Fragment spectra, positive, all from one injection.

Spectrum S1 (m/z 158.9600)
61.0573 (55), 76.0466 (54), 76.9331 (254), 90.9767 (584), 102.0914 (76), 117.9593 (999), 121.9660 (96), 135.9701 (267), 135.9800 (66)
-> Likely inorganic or metal-containing ion. (p = 0.80). Elutes at 8.5 min.

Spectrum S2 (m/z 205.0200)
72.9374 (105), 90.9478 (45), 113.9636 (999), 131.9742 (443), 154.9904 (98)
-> Likely inorganic or metal-containing ion. (p = 0.80). Elutes at 8.3 min.

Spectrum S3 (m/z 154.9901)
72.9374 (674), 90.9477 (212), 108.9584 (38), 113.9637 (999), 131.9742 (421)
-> Likely inorganic or metal-containing ion. (p = 0.80). Elutes at 8.7 min.

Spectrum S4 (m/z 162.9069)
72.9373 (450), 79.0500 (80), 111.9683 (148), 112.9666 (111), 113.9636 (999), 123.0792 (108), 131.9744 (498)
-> Likely inorganic or metal-containing ion. (p = 0.80). Elutes at 8.4 min.

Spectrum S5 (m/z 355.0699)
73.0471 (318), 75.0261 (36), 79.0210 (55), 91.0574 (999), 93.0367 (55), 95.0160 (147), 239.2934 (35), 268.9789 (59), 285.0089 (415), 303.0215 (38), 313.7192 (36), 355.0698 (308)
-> Likely siloxane background ion. (p = 0.95). Elutes at 8.3 min.

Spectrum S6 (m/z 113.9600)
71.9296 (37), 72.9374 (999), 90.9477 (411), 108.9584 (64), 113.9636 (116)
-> Likely inorganic or metal-containing ion. (p = 0.80). Elutes at 8.6 min.

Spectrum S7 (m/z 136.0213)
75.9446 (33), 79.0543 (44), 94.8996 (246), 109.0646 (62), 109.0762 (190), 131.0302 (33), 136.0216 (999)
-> No confident match or formula. Elutes at 8.3 min.

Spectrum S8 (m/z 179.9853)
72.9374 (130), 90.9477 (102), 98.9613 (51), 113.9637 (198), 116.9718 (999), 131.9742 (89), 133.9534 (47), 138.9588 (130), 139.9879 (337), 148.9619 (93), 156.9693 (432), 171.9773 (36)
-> Probably not a sample metabolite as such: iron adduct ion, FeC5H6N3O+. (p = 0.97). Elutes at 8.2 min.

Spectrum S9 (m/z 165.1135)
57.9352 (58), 59.0609 (59, C2H7N2+ (C6H6N2 lost)), 68.9381 (52), 83.0604 (657, C4H7N2+ (C4H6N2 lost)), 104.0284 (56), 107.0604 (623, C6H7N2+ (C2H6N2 lost)), 113.9635 (87), 115.9640 (976), 116.9718 (368), 124.0868 (740, C6H10N3+ (C2H3N lost)), 125.0823 (86, C5H9N4+ (C3H4 lost)), 131.9744 (72), 132.9778 (57), 133.9743 (229), 142.9668 (945), 148.0867 (979, C8H10N3+ (NH3 lost)), 165.1133 (999, precursor)
-> Ion formula probably C8H13N4+. (p = 0.80). Elutes at 8.4 min.

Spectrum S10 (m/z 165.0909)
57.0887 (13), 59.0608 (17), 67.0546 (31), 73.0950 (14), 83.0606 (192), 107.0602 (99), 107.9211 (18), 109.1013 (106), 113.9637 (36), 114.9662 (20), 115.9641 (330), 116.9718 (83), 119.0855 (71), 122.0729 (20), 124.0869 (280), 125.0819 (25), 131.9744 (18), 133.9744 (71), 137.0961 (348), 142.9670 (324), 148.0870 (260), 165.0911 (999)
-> Tentatively Duroquinone, CC1=C(C)C(=O)C(C)=C(C)C1=O (C10H12O2, [M+H]+). Elutes at 8.8 min.

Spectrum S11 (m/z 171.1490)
55.0546 (70, C4H7+ (C5H12N2O lost)), 57.0702 (38, C4H9+ (C5H10N2O lost)), 72.0447 (720, C3H6NO+ (C6H13N lost)), 72.9374 (246), 83.0856 (74, C6H11+ (C3H8N2O lost)), 84.0661 (38), 89.0710 (950, C3H9N2O+ (C6H10 lost)), 89.9400 (77), 116.9721 (345), 125.9611 (59), 129.9340 (45), 130.9668 (213), 139.9877 (85), 146.1001 (49), 147.9447 (60), 147.9696 (62), 148.9775 (382), 171.1493 (999, precursor)
-> Tentatively 3-Cyclohexyl-1,1-dimethylurea, CN(C)C(=O)NC1CCCCC1 (C9H18N2O, [M+H]+). (p = 0.58). Elutes at 8.5 min.
Ranked candidates for C9H18N2O [M+H]+: 3-Cyclohexyl-1,1-dimethylurea, CN(C)C(=O)NC1CCCCC1: 0.58 | not listed: 0.42

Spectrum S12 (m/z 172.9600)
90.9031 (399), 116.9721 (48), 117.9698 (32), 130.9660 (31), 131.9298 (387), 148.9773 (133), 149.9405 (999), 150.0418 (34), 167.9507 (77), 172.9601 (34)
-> Likely inorganic or metal-containing ion. (p = 0.80). Elutes at 8.4 min.

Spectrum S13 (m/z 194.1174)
58.0656 (205, C3H8N+ (C8H8O2 lost)), 111.9683 (31), 129.9787 (37), 130.9665 (63), 135.0440 (661, C8H7O2+ (C3H9N lost)), 148.9771 (113), 194.1175 (999, precursor)
-> Tentatively (4-carboxyphenyl)methyl-trimethylazanium, C[N+](C)(C)Cc1ccc(C(=O)O)cc1 (C11H16NO2, [M]+). (p = 0.57). Elutes at 8.3 min.
Ranked candidates for C11H16NO2 [M]+: (4-carboxyphenyl)methyl-trimethylazanium, C[N+](C)(C)Cc1ccc(C(=O)O)cc1: 0.57 | (3-carboxyphenyl)methyl-trimethylazanium, C[N+](C)(C)Cc1cccc(C(=O)O)c1: 0.06 | not listed: 0.37

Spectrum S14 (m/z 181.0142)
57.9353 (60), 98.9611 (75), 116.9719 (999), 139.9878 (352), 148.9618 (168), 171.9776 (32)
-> Likely inorganic or metal-containing ion. (p = 0.80). Elutes at 8.3 min.

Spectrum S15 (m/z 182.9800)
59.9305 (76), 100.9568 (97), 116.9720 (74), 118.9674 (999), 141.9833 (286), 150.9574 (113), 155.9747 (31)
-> Likely inorganic or metal-containing ion. (p = 0.80). Elutes at 8.8 min.

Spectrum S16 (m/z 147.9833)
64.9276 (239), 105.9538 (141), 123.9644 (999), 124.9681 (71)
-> Likely inorganic or metal-containing ion. (p = 0.80). Elutes at 8.7 min.

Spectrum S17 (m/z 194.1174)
58.0655 (116, C3H8N+ (C8H8O2 lost)), 107.0490 (21), 111.9679 (33), 130.9663 (86), 135.0440 (566, C8H7O2+ (C3H9N lost)), 148.9773 (71), 155.8753 (17), 194.1172 (999, precursor)
-> Tentatively (4-carboxyphenyl)methyl-trimethylazanium, C[N+](C)(C)Cc1ccc(C(=O)O)cc1 (C11H16NO2, [M]+). (p = 0.56). Elutes at 8.8 min.
Ranked candidates for C11H16NO2 [M]+: (4-carboxyphenyl)methyl-trimethylazanium, C[N+](C)(C)Cc1ccc(C(=O)O)cc1: 0.56 | (3-carboxyphenyl)methyl-trimethylazanium, C[N+](C)(C)Cc1cccc(C(=O)O)c1: 0.06 | not listed: 0.38

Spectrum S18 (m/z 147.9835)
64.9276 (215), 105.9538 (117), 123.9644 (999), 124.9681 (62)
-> Likely inorganic or metal-containing ion. (p = 0.80). Elutes at 8.2 min.

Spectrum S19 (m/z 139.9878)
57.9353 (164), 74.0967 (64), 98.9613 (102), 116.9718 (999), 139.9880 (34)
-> Likely inorganic or metal-containing ion. A better scan would help confirm this. (p = 0.78). Elutes at 8.7 min.

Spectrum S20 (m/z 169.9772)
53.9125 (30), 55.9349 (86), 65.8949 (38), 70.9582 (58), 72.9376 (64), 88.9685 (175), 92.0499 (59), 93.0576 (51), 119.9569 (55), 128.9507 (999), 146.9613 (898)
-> Likely inorganic or metal-containing ion. (p = 0.80). Elutes at 8.6 min.

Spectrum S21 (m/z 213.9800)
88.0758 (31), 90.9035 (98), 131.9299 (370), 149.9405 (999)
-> Likely inorganic or metal-containing ion. (p = 0.80). Elutes at 8.8 min.

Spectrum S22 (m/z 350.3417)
69.0703 (206, C5H9+), 71.0859 (127, C5H11+), 81.0700 (66, C6H9+), 83.0856 (86, C6H11+), 88.1121 (999, C5H14N+), 101.8812 (61), 244.9171 (71), 350.3402 (488, precursor)
-> [M+H]+ of C23H43NO; probably amylamine-C18:2, CCCCCC=CCC=CCCCCCCCC(=O)NCCCCC or a near isomer. (p = 0.86). Elutes at 8.5 min.
Ranked candidates for C23H43NO [M+H]+: amylamine-C18:2, CCCCCC=CCC=CCCCCCCCC(=O)NCCCCC: 0.35 | not listed: 0.65

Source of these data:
Organism or sample type: Mus musculus
Acquired on: Q Exactive
Sample metadata: latitude and longitude as deposited: 40.10 N, 107.25 W; time: day 48; treatment: heat-killed Mycobacterium vaccae immunization (vs vehicle); social defeat: SHC; setting: normal light:dark cycle; strain: C57BL/6N; method: C18 reverse phase, positive mode, Q Exactive; material: feces
Study: ONR Primary - Stool
Tags: GNPS, stool, sleep, metabolomics
